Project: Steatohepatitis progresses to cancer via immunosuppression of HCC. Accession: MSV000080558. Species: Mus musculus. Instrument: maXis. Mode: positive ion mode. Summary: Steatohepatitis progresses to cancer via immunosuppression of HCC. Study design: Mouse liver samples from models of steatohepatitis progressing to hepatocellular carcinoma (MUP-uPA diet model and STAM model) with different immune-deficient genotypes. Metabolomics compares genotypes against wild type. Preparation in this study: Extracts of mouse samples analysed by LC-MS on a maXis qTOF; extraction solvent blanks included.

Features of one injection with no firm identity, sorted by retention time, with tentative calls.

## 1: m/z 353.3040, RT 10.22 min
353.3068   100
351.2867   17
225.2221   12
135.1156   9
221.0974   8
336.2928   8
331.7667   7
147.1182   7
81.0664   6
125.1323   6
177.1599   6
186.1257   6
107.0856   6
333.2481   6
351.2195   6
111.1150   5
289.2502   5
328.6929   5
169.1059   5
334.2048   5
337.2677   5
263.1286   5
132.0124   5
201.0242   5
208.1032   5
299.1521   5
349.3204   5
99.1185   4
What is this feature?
Best ion formula, uncertain: C22H41O3+.

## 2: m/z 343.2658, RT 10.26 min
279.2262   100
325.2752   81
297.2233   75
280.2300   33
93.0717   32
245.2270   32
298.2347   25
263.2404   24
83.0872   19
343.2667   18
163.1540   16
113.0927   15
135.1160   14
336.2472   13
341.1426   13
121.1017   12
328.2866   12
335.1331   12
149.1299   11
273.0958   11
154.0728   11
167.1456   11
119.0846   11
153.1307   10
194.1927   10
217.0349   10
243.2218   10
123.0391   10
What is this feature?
Precursor loses C2H6O to 297.2233. Small ions: 163.1540 C6H19N4O+, 135.1160 C10H15+, 121.1017 C9H13+. Formula: undetermined. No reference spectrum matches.

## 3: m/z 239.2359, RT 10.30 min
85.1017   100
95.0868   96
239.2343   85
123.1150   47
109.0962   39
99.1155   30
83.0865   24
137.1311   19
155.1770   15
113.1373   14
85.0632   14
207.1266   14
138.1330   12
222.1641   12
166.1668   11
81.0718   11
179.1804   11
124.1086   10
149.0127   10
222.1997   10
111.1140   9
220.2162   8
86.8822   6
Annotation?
Composition C16H31O+; not identified further. This scan alone may not settle the call.

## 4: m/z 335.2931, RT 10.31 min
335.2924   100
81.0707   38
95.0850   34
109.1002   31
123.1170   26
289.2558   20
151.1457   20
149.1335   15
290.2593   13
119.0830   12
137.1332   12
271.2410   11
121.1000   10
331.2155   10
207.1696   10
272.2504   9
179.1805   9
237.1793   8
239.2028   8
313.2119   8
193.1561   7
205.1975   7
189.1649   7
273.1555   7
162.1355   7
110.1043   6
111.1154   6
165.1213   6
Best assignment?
Probably FA 20:3 ethyl ester, C22H38O2, as [M+H]+.

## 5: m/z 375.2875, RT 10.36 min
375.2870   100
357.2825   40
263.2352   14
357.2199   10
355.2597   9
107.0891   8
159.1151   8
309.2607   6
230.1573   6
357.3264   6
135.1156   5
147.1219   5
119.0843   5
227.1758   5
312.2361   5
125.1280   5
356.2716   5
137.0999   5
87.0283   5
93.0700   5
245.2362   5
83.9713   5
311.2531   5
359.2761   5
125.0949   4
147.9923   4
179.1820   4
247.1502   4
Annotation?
Composition C24H39O3+; not identified further.

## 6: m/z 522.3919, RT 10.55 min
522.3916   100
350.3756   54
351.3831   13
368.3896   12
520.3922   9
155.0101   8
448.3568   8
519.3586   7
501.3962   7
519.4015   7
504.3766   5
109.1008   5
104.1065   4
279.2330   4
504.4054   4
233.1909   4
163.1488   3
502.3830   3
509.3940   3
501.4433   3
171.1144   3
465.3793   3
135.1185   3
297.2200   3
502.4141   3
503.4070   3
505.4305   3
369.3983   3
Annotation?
Probably LPE O-22:1, C27H56NO6P, as [M+H]+. Estimated probability 0.75.
Peak assignments: 522.3916 C27H57NO6P+ (precursor); 504.3766 C27H55NO5P+; 448.3568 C24H51NO4P+; 368.3896 C24H50NO+; 350.3756 C24H48N+; 297.2200 C14H34O4P+; 279.2330 C18H31O2+; 233.1909 C16H25O+; 163.1488 C12H19+; 155.0101 C3H8O5P+; 109.1008 C8H13+; 104.1065 C5H14NO+

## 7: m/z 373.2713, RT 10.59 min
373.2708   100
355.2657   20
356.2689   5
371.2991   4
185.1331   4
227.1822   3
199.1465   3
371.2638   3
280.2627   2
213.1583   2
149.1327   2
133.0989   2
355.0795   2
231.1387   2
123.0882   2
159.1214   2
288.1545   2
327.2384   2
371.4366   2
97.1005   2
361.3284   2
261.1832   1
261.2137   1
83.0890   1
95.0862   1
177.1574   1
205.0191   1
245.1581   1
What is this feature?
Composition C24H37O3+; not identified further.

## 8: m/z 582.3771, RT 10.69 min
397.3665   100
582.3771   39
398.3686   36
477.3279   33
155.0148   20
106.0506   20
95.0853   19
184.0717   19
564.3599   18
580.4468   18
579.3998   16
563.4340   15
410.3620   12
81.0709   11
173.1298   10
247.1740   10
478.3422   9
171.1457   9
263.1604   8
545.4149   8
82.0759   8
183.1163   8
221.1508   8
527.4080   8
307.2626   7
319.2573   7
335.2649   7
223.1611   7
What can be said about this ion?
Tentatively the lipid LPS 22:0 (C28H56NO9P, [M+H]+). Estimated probability 0.54.
Peak assignments: 582.3771 C28H57NO9P+ (precursor); 410.3620 C25H48NO3+; 397.3665 C25H49O3+; 307.2626 C20H35O2+; 184.0717 C5H15NO4P+; 183.1163 C14H15+; 106.0506 C3H8NO3+; 95.0853 C7H11+; 81.0709 C6H9+

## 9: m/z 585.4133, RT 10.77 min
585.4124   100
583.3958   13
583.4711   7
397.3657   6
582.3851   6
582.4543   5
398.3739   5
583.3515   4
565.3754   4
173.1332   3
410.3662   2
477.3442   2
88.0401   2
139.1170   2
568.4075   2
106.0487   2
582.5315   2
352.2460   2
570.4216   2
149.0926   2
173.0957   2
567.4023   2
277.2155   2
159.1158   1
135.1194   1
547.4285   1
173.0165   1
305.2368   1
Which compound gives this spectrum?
Precursor loses H2O to 567.4023. Small ions: 173.1332 C13H17+, 106.0487 C3H8NO3+, 88.0401 C3H6NO2+. Formula: undetermined. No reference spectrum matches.

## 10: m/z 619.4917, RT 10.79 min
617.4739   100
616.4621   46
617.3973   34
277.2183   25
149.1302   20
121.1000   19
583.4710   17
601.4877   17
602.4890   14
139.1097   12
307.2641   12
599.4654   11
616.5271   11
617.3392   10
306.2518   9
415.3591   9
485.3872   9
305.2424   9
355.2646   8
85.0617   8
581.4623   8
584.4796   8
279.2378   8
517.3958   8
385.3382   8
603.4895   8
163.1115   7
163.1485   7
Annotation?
Best ion formula, uncertain: C38H67O6+. This scan alone may not settle the call.

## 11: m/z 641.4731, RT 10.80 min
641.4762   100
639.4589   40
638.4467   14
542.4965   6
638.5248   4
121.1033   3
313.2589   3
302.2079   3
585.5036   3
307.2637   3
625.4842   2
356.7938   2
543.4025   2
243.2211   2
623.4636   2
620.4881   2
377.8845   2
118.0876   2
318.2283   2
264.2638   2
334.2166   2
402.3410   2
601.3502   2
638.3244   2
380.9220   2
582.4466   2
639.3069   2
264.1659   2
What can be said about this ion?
Best ion formula, uncertain: C40H65O6+. This scan alone may not settle the call.

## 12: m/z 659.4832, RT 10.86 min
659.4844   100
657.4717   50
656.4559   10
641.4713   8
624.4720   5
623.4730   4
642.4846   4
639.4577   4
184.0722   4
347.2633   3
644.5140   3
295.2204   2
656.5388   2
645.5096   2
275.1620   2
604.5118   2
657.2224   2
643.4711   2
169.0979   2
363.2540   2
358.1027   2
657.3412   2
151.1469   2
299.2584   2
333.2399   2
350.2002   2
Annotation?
Best ion formula, uncertain: C40H67O7+. This scan alone may not settle the call.

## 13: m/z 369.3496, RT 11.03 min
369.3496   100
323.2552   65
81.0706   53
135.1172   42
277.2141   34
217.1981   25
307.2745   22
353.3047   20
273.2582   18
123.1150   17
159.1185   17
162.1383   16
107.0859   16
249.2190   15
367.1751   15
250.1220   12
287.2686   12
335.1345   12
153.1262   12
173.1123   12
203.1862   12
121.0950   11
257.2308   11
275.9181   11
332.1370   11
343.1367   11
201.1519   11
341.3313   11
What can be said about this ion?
Small ions: 135.1172 C10H15+, 107.0859 C8H11+, 81.0706 C6H9+. Formula: undetermined. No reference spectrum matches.

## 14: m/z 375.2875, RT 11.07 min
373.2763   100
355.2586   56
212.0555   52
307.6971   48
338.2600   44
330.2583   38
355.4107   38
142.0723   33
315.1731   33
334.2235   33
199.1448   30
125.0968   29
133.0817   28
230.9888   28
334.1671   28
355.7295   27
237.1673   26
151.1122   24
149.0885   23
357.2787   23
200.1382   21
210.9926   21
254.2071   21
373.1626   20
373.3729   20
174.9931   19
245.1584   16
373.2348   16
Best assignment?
Precursor loses H2O to 357.2787. Small ions: 151.1122 C10H15O+, 125.0968 C8H13O+. Formula: undetermined. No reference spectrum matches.

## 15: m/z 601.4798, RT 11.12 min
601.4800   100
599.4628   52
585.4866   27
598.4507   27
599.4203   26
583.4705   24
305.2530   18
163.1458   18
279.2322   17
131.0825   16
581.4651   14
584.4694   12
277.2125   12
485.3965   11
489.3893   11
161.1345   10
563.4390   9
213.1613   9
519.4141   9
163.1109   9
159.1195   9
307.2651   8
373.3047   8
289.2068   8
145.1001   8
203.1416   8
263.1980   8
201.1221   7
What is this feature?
Best ion formula, uncertain: C38H65O5+.
